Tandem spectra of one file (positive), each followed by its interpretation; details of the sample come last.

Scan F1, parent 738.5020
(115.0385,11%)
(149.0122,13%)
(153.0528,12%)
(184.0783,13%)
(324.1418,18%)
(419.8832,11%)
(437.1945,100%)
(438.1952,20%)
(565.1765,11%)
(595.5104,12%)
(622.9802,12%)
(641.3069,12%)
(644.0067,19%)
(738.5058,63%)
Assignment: Tentative composition C41H73NO8P+. This scan alone may not settle the call. Retention 6.2 min.

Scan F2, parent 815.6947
(86.0964,12%) (C5H12N+)
(145.0495,17%)
(164.9264,11%)
(184.0722,100%) (C5H15NO4P+)
(371.1884,13%)
(447.2346,12%)
(448.9008,10%)
(478.2750,10%)
(511.1115,9%)
(525.2264,10%)
(526.2379,18%)
(552.5214,8%)
(627.5701,9%)
(695.3598,19%)
Assignment: Probably SM 42:1;O2, C47H95N2O6P, as [M+H]+. This scan alone may not settle the call. (p = 0.73). Retention 7.0 min.

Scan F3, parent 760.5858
(47.0623,6%)
(124.9966,5%)
(146.9809,10%)
(166.0646,6%) (C12H8N+)
(184.0733,100%) (C5H15NO4P+)
(185.0759,9%)
(186.0795,8%)
(461.5143,6%)
(525.2296,23%)
(553.2533,6%)
(554.2711,6%)
(723.3870,11%)
(724.3828,6%)
(760.5852,13%) (C42H83NO8P+ precursor)
Assignment: Probably PC 34:1, C42H82NO8P, as [M+H]+. (p = 0.75). Retention 7.6 min.

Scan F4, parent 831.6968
(95.0868,14%) (C7H11+)
(137.1356,14%)
(184.0727,100%) (C5H15NO4P+)
(283.8843,12%)
(299.1698,12%)
(351.2541,12%)
(385.3812,15%)
(425.4004,12%)
(433.2466,13%)
(463.2240,13%)
(687.5905,12%)
(688.6438,12%)
(829.6948,19%)
(831.6923,15%) (C47H96N2O7P+ precursor)
Assignment: Tentatively the lipid SM 42:1;O3 (C47H95N2O7P, [M+H]+). (p = 0.65). Retention 7.6 min.

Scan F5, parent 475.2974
(74.0412,6%)
(175.0136,11%)
(187.8052,6%)
(193.1162,6%)
(251.0475,100%)
(252.0469,13%)
(261.1031,6%)
(271.0598,7%)
(307.1094,65%) (C16H20O4P+)
(363.1727,46%) (C20H28O4P+)
(364.1739,13%)
(364.2245,7%)
(419.2358,8%) (C24H36O4P+ (loss of C4H8))
(459.3258,6%)
Assignment: C28H44O4P+; most likely C28H43O4P as [M+H]+. No structure assigned. This scan alone may not settle the call. (p = 0.73). Retention 8.2 min.
Structure candidates for C28H43O4P [M+H]+, most likely first: 15% bis(4-tert-butylphenyl) 2-ethylhexyl phosphate, CCCCC(CC)COP(=O)(Oc1ccc(C(C)(C)C)cc1)Oc1ccc(C(C)(C)C)cc1; 13% CC(C)(C)CC(C)(C)c1ccc(OP(=O)(O)Oc2ccc(C(C)(C)CC(C)(C)C)cc2)cc1; 4% bis(2,4-ditert-butylphenyl) hydrogen phosphate, CC(C)(C)c1ccc(OP(=O)(O)Oc2ccc(C(C)(C)C)cc2C(C)(C)C)c(C(C)(C)C)c1; 68% none of these

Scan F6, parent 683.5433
(162.0393,7%)
(178.1157,5%)
(242.0225,5%)
(253.1696,5%)
(350.2762,8%)
(351.2914,7%) (C22H39O3+)
(353.2660,100%)
(353.4182,6%)
(354.2706,23%)
(394.2976,5%)
(495.2608,6%)
(551.3237,8%)
(607.3865,6%)
(680.4628,6%)
Assignment: Composition C38H76NaO8+; not identified further. This scan alone may not settle the call. (p = 0.91). Retention 8.3 min.

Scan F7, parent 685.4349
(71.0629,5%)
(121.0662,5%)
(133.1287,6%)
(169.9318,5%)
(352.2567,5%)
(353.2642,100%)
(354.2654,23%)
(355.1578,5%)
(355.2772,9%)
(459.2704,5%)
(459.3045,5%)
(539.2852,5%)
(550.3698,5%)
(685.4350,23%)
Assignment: Tentative composition C42H63NaO4P+. Another ion of the same compound would help confirm this. Retention 8.4 min.

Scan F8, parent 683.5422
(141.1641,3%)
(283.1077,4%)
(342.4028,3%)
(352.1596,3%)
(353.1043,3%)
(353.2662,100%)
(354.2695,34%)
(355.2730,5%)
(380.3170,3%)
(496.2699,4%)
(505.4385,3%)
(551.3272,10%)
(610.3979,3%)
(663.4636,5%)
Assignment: Composition C38H76NaO8+; not identified further. This scan alone may not settle the call. (p = 0.97). Retention 8.4 min.

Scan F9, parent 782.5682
(146.9790,15%)
(184.0732,100%) (C5H15NO4P+)
(262.0579,8%)
(455.3510,8%)
(599.5029,9%) (C39H67O4+)
(599.5482,8%)
(601.5015,9%)
(666.4713,8%)
(667.4753,7%) (C38H68O7P+)
(687.6158,8%)
(722.4756,10%)
(723.4919,11%) (C41H72O8P+ (loss of C3H9N))
(725.5628,8%)
(780.5606,8%)
Assignment: Probably PC 36:4, C44H80NO8P, as [M+H]+. (p = 0.75). Retention 8.8 min.

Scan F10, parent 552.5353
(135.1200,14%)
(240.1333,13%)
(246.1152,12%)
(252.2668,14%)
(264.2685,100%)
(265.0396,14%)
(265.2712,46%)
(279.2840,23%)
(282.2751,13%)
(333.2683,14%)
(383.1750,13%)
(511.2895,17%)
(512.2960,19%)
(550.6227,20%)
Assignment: C35H70NO3+; most likely C35H69NO3 as [M+H]+. No structure assigned. Much of the strong signal is not assigned to this ion. Retention 9.2 min.

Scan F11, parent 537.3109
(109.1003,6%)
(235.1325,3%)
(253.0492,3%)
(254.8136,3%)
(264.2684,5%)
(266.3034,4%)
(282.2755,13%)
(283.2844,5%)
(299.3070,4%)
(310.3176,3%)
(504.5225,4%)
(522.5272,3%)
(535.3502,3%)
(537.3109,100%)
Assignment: Tentative composition C33H42N2NaO3+. Another ion of the same compound would help confirm this. Retention 9.5 min.

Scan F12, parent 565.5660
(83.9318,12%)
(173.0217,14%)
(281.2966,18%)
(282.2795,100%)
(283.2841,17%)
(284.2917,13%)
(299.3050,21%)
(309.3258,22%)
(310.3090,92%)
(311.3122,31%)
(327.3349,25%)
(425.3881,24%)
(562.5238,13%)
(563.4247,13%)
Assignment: Tentative composition C36H73N2O2+. Retention 10.1 min.

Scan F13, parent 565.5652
(263.1267,4%)
(281.2954,19%) (C18H37N2+)
(282.2790,100%) (C18H36NO+)
(283.2808,20%)
(299.3055,28%) (C18H39N2O+)
(300.3042,6%)
(309.3269,24%) (C20H41N2+)
(310.3103,100%) (C20H40NO+)
(311.3165,17%)
(312.3192,6%)
(327.3367,16%) (C20H43N2O+)
(328.3403,5%)
(425.3971,6%)
(548.5621,5%)
Assignment: [M+H]+ of C36H72N2O2; probably N-[2-(hexadecanoylamino)ethyl]octadecanamide, CCCCCCCCCCCCCCCCCC(=O)NCCNC(=O)CCCCCCCCCCCCCCC or a near isomer. (p = 0.71). Retention 10.2 min.
Structure candidates for C36H72N2O2 [M+H]+, most likely first: 71% N-[2-(hexadecanoylamino)ethyl]octadecanamide, CCCCCCCCCCCCCCCCCC(=O)NCCNC(=O)CCCCCCCCCCCCCCC; 29% none of these

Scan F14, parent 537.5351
(170.1157,8%)
(235.1415,7%)
(255.0452,9%)
(264.2645,11%)
(266.2887,7%)
(269.1818,8%)
(282.2789,100%) (C18H36NO+)
(283.2802,17%)
(299.3047,24%) (C18H39N2O+)
(300.3096,8%)
(310.3088,9%) (C20H40NO+)
(311.2977,11%)
(381.7949,11%)
(535.3951,12%)
Assignment: C34H69N2O2+; most likely C34H68N2O2 as [M+H]+. No structure assigned. (p = 0.75). Retention 10.3 min.
Structure candidates for C34H68N2O2 [M+H]+, most likely first: 38% N-[2-(hexadecanoylamino)ethyl]hexadecanamide, CCCCCCCCCCCCCCCC(=O)NCCNC(=O)CCCCCCCCCCCCCCC; 3% 2-hexyl-N-[2-(2-hexyldecanoylamino)ethyl]decanamide, CCCCCCCCC(CCCCCC)C(=O)NCCNC(=O)C(CCCCCC)CCCCCCCC; 59% none of these

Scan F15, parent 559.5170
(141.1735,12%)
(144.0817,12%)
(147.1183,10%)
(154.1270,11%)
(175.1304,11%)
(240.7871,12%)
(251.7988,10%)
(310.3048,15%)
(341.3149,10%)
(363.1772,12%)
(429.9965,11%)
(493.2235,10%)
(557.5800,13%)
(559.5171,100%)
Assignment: Tentative composition C34H68N2NaO2+. Another ion of the same compound would help confirm this. Retention 10.4 min.

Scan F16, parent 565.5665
(109.1068,18%)
(169.0497,14%)
(176.0737,14%)
(263.7926,14%)
(264.2697,100%) (C18H34N+)
(281.2909,27%)
(282.2798,74%) (C18H36NO+)
(283.2849,22%)
(299.3037,35%) (C18H39N2O+)
(309.3255,30%) (C20H41N2+)
(310.3125,64%) (C20H40NO+)
(544.8586,14%)
(562.3370,24%)
(563.3307,27%)
Assignment: Tentative composition C36H73N2O2+. (p = 0.60). Retention 11.3 min.
Structure candidates for C36H72N2O2 [M+H]+, most likely first: 20% N-[2-(hexadecanoylamino)ethyl]octadecanamide, CCCCCCCCCCCCCCCCCC(=O)NCCNC(=O)CCCCCCCCCCCCCCC; 4% N-[4-(hexadecanoylamino)butyl]hexadecanamide, CCCCCCCCCCCCCCCC(=O)NCCCCNC(=O)CCCCCCCCCCCCCCC; 76% none of these

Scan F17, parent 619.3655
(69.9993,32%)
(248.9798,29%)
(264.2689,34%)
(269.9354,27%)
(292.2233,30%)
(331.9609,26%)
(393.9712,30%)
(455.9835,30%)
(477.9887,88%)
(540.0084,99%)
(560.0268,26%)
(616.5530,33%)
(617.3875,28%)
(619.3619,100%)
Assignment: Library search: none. No formula scored well. Retention 11.5 min.

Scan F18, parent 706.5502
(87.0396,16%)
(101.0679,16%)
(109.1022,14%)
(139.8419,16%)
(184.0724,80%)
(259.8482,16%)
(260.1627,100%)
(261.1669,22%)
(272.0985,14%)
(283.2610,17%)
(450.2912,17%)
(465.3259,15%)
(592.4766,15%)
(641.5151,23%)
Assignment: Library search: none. No formula scored well. By mass alone: 109.1022 C8H13+. Retention 11.5 min.

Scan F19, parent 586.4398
(133.9721,6%)
(170.0384,5%)
(253.1035,5%)
(282.1622,9%)
(362.1864,13%) (C20H29NO3P+)
(363.1917,11%)
(418.2507,28%) (C24H37NO3P+)
(419.2530,15%)
(420.2589,6%)
(474.3137,100%) (C28H45NO3P+)
(475.3172,29%)
(530.3755,30%) (C32H53NO3P+ (loss of C4H8))
(531.3836,10%)
(586.4402,34%) (C36H61NO3P+ precursor)
Assignment: C36H61NO3P+; most likely C36H60NO3P as [M+H]+. No structure assigned. (p = 0.79). Retention 11.7 min.
Structure candidates for C36H60NO3P [M+H]+, most likely first: 11% CCCCN(CCCC)P(=O)(Oc1ccc(C(C)(C)C)cc1C(C)(C)C)Oc1ccc(C(C)(C)C)cc1C(C)(C)C (in silico); 3% CC(C)(C)c1cc(C(C)(C)C)c(OP(N)(=O)Oc2c(C(C)(C)C)cc(C(C)(C)C)cc2C(C)(C)C)c(C(C)(C)C)c1 (in silico); 86% none of these

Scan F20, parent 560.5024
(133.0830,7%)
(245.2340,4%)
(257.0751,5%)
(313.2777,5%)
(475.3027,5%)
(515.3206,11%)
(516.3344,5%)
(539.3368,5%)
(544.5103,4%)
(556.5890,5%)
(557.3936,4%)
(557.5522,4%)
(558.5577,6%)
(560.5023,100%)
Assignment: Composition C34H67NNaO3+; not identified further. Another ion of the same compound would help confirm this. Retention 12.5 min.

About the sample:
Source given for the study: Homo sapiens
Mass spectrometer: maXis
Preparation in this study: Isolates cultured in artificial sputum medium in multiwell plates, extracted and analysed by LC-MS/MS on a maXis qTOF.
Study design: Cystic fibrosis bacterial and fungal isolates were grown in artificial sputum medium in plate format and profiled by LC-MS/MS. The design is a collection of isolates with blanks and mixed-culture controls, not a designed comparison.
Sample: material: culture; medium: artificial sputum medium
Title: CF Strains ASM Media
